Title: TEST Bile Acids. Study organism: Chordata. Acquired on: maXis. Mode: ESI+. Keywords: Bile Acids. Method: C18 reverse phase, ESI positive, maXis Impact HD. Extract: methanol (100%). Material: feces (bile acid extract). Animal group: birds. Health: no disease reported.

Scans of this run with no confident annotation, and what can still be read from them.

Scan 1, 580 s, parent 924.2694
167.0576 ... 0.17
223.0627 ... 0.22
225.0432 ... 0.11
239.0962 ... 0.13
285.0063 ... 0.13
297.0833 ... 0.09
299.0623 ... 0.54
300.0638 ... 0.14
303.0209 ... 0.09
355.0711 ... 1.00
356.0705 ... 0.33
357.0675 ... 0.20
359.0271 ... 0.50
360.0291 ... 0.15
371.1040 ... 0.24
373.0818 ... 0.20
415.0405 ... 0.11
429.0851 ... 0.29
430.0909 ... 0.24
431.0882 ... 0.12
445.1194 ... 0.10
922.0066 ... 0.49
Likely siloxane background ion. Confidence 0.95.

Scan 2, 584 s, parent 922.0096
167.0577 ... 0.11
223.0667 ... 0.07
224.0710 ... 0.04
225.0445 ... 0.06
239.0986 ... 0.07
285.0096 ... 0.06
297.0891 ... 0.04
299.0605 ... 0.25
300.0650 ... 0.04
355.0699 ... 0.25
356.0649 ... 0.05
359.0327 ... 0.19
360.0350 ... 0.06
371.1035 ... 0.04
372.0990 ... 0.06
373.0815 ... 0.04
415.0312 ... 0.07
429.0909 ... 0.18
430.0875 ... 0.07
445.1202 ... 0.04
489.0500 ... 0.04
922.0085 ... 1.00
Likely siloxane background ion. Confidence 0.95.

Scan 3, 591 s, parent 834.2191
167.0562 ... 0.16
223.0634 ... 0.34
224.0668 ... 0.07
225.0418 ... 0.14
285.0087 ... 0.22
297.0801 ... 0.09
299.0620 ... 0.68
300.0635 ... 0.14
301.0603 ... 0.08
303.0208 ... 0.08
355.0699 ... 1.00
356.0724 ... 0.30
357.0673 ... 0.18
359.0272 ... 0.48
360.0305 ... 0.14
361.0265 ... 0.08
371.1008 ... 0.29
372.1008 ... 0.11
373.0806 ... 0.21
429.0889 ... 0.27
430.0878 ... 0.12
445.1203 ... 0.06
Likely siloxane background ion. Confidence 0.95.

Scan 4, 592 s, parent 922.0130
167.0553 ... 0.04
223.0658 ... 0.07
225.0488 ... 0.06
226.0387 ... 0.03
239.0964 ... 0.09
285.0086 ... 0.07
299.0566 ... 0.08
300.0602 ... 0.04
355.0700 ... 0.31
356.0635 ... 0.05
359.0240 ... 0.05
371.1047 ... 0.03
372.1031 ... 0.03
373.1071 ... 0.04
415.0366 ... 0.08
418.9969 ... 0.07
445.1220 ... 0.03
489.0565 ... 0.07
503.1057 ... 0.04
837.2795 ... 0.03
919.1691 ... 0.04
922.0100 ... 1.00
Likely siloxane background ion. This scan alone may not settle the call. Confidence 0.89.

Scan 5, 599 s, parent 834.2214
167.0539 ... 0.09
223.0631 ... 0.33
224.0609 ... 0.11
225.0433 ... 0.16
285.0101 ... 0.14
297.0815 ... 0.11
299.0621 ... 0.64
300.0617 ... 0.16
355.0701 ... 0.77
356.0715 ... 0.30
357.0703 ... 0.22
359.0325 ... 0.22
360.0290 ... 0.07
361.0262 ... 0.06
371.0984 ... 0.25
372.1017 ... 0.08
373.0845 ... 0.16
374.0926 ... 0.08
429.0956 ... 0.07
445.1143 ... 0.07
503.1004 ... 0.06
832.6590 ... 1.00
Likely siloxane background ion. Confidence 0.95.

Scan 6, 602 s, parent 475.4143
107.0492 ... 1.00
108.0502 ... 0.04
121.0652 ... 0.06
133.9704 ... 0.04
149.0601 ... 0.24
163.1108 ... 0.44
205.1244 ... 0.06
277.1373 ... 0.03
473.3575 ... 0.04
[M+H]+ of C31H54O3; a weak lead is octadecyl 3-(3-tert-butyl-4-hydroxyphenyl)propanoate, CCCCCCCCCCCCCCCCCCOC(=O)CCc1ccc(O)c(C(C)(C)C)c1 or something close to it. Confidence 0.68.
Ranked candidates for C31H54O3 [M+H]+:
- octadecyl 3-(3-tert-butyl-4-hydroxyphenyl)propanoate, CCCCCCCCCCCCCCCCCCOC(=O)CCc1ccc(O)c(C(C)(C)C)c1 68%
- tetradecyl 3-(3,5-ditert-butyl-4-hydroxyphenyl)propanoate, CCCCCCCCCCCCCCOC(=O)CCc1cc(C(C)(C)C)c(O)c(C(C)(C)C)c1 4%
- other 28%
Peak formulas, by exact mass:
- 163.1108: C11H15O+
- 149.0601: C9H9O2+
- 121.0652: C8H9O+
- 107.0492: C7H7O+

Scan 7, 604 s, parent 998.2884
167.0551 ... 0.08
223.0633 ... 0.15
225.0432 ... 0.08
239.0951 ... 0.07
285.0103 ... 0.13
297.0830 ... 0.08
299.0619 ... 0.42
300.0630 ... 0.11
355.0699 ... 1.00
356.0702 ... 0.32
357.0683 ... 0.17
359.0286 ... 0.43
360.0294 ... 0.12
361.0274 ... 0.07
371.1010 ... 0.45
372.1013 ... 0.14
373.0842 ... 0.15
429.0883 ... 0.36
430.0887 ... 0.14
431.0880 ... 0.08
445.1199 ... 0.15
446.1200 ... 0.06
Likely siloxane background ion. Confidence 0.95.

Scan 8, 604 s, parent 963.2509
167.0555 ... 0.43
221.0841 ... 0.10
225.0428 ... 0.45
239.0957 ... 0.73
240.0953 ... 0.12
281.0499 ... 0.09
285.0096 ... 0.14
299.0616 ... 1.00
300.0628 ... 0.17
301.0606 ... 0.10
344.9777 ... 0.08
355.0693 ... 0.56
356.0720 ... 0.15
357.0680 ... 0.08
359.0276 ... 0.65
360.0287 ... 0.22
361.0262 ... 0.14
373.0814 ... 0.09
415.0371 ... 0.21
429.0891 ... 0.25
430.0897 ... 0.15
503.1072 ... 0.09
Likely siloxane background ion. Confidence 0.95.

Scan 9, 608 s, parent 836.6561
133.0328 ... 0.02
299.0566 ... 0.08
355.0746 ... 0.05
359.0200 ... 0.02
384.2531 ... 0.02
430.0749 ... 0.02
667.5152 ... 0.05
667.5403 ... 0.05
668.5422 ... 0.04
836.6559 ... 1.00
The ion is C47H91NNaO9+. This ion alone may not settle the call.

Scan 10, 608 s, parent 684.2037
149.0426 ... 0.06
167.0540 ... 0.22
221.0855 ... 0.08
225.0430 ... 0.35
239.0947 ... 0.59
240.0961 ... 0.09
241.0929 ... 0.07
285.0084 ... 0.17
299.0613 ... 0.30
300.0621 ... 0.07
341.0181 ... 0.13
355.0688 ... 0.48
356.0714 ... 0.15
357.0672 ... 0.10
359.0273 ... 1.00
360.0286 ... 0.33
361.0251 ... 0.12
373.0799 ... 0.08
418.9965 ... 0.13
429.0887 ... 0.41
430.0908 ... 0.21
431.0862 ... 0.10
Likely siloxane background ion. Confidence 0.95.

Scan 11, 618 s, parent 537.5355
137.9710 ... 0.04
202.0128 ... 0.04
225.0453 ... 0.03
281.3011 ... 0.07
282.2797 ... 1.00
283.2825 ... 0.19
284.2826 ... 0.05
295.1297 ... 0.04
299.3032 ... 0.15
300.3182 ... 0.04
Ion formula probably C34H69N2O2+. This scan alone may not settle the call.

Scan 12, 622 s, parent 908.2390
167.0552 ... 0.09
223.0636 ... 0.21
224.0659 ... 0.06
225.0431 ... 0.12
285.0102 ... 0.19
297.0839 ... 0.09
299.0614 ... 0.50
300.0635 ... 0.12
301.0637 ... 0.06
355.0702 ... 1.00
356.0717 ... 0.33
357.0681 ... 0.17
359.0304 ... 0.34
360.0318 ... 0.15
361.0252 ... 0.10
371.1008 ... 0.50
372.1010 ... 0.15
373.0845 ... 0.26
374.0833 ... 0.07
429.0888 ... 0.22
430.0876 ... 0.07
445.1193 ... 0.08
Likely siloxane background ion. Confidence 0.95.

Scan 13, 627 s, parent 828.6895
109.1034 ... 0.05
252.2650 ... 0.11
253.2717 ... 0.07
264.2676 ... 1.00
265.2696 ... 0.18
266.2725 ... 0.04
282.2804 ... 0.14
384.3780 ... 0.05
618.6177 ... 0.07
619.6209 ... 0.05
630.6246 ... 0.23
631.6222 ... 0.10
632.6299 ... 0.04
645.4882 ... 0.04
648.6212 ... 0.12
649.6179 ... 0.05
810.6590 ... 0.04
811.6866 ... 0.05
Probably HexCer 42:1;O3, C48H93NO9, as [M+H]+. This scan alone may not settle the call. Confidence 0.90.
Peak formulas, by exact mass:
- 648.6212: C46H80O+•
- 618.6177: C41H80NO2+
- 264.2676: C18H34N+

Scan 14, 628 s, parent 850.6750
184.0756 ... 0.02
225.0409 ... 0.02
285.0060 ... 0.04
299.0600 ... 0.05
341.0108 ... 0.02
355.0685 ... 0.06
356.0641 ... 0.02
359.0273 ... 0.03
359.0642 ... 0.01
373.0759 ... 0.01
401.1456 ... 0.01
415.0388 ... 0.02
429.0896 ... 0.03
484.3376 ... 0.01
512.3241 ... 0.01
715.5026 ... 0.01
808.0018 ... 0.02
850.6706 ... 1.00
The ion is C48H93NNaO9+. This ion alone may not settle the call.

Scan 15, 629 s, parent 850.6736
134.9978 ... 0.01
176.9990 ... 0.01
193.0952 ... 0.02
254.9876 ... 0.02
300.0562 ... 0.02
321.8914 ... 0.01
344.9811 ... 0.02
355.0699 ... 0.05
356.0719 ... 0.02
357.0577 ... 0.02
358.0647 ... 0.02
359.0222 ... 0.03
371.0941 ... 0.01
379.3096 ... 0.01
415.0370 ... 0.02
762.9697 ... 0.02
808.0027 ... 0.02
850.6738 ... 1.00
The ion is C48H93NNaO9+. This ion alone may not settle the call.
